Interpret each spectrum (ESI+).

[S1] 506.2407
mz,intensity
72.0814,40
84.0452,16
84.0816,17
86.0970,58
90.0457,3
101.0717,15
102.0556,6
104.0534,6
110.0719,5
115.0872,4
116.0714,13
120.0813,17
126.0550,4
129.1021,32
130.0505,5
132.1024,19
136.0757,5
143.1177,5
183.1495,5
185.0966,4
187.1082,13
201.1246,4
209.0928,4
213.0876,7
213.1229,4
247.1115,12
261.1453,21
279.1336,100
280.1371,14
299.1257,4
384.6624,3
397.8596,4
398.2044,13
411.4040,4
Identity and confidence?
By mass alone: 132.1024 C6H14NO2+, 120.0813 C8H10N+, 116.0714 C5H10NO2+, 110.0719 C5H8N3+, 102.0556 C4H8NO2+, 101.0717 C4H9N2O+, 86.0970 C5H12N+, 84.0816 C5H10N+, 84.0452 C4H6NO+, 72.0814 C4H10N+. Possible markers: 120.0813 (phenylalanine immonium), 86.0970 (leucine or isoleucine immonium), 84.0816 (lysine or pipecolate immonium). Elutes at 405 s.

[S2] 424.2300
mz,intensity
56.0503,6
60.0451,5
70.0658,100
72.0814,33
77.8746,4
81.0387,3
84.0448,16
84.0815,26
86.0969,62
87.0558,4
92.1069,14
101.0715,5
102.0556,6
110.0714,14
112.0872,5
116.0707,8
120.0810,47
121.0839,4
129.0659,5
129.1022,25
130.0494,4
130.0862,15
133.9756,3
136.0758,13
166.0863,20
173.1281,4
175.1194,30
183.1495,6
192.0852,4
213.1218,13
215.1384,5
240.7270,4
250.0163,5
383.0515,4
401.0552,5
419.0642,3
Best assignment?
By mass alone: 136.0758 C8H10NO+, 120.0810 C8H10N+, 116.0707 C5H10NO2+, 110.0714 C5H8N3+, 102.0556 C4H8NO2+, 86.0969 C5H12N+, 84.0815 C5H10N+, 84.0448 C4H6NO+, 72.0814 C4H10N+, 70.0658 C4H8N+, 60.0451 C2H6NO+, 56.0503 C3H6N+. Possible markers: 120.0810 (phenylalanine immonium), 86.0969 (leucine or isoleucine immonium), 84.0815 (lysine or pipecolate immonium). Elutes at 406 s.

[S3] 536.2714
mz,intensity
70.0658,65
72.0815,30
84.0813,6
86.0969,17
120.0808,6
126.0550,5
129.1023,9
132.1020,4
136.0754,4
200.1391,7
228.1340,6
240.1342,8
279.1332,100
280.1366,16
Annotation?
By mass alone: 120.0808 C8H10N+, 86.0969 C5H12N+, 84.0813 C5H10N+, 72.0815 C4H10N+, 70.0658 C4H8N+. Possible markers: 86.0969 (leucine or isoleucine immonium), 70.0658 (proline immonium). Elutes at 406 s.

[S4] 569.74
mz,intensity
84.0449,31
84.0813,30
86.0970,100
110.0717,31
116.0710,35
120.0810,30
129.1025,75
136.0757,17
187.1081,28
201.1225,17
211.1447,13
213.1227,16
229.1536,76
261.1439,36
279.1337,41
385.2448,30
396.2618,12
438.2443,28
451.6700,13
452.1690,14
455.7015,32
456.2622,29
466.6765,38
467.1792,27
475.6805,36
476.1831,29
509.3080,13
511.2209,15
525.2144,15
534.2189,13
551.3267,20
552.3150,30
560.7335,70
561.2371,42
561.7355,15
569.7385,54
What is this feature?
By mass alone: 129.1025 C6H13N2O+, 120.0810 C8H10N+, 116.0710 C5H10NO2+, 110.0717 C5H8N3+, 86.0970 C5H12N+, 84.0813 C5H10N+, 84.0449 C4H6NO+. Possible markers: 120.0810 (phenylalanine immonium), 110.0717 (histidine immonium), 86.0970 (leucine or isoleucine immonium). Elutes at 407 s.

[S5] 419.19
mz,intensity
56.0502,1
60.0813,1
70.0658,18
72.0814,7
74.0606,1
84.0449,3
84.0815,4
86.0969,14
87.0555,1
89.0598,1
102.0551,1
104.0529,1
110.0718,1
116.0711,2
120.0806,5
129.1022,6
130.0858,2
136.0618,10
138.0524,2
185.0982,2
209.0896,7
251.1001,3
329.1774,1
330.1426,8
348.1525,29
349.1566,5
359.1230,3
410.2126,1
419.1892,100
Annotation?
By mass alone: 120.0806 C8H10N+, 116.0711 C5H10NO2+, 86.0969 C5H12N+, 84.0815 C5H10N+, 84.0449 C4H6NO+, 72.0814 C4H10N+, 70.0658 C4H8N+. Possible markers: 120.0806 (phenylalanine immonium), 86.0969 (leucine or isoleucine immonium), 84.0815 (lysine or pipecolate immonium). Elutes at 407 s.

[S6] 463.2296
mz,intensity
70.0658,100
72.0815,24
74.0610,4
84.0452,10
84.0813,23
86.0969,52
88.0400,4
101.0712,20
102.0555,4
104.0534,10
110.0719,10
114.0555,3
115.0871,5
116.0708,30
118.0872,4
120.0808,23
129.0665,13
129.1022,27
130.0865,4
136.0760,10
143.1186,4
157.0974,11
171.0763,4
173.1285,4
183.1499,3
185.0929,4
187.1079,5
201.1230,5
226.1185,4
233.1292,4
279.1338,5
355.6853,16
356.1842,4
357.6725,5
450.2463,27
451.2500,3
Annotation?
By mass alone: 157.0974 C7H13N2O2+, 136.0760 C8H10NO+, 129.0665 C5H9N2O2+, 120.0808 C8H10N+, 116.0708 C5H10NO2+, 110.0719 C5H8N3+, 101.0712 C4H9N2O+, 86.0969 C5H12N+, 84.0813 C5H10N+, 84.0452 C4H6NO+, 72.0815 C4H10N+, 70.0658 C4H8N+. Possible markers: 120.0808 (phenylalanine immonium), 86.0969 (leucine or isoleucine immonium), 84.0813 (lysine or pipecolate immonium). Elutes at 408 s.

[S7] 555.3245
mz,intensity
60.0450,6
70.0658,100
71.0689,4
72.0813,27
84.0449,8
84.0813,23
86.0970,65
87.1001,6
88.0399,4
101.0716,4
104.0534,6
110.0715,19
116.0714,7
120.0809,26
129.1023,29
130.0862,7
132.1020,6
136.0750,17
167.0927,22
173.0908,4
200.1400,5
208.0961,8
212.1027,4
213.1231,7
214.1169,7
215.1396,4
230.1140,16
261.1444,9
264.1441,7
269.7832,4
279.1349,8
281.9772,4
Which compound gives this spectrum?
By mass alone: 132.1020 C6H14NO2+, 129.1023 C6H13N2O+, 120.0809 C8H10N+, 116.0714 C5H10NO2+, 110.0715 C5H8N3+, 86.0970 C5H12N+, 84.0813 C5H10N+, 84.0449 C4H6NO+, 72.0813 C4H10N+, 70.0658 C4H8N+, 60.0450 C2H6NO+. Possible markers: 120.0809 (phenylalanine immonium), 110.0715 (histidine immonium), 86.0970 (leucine or isoleucine immonium). Elutes at 408 s.

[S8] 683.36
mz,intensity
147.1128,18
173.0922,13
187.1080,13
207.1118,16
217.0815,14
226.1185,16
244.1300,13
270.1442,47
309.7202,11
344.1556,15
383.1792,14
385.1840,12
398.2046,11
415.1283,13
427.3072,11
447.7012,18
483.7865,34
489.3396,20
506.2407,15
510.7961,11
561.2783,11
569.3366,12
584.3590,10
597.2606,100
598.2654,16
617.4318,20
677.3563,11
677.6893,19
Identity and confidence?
By mass alone: 173.0922 C7H13N2O3+, 147.1128 C6H15N2O2+. Elutes at 408 s.

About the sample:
Organism: Theonella swinhoei
MS platform: Q Exactive
Preparation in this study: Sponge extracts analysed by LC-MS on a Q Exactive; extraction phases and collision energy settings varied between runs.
Material: sponge tissue
Study: Theonella swinhoei (white chemotype)
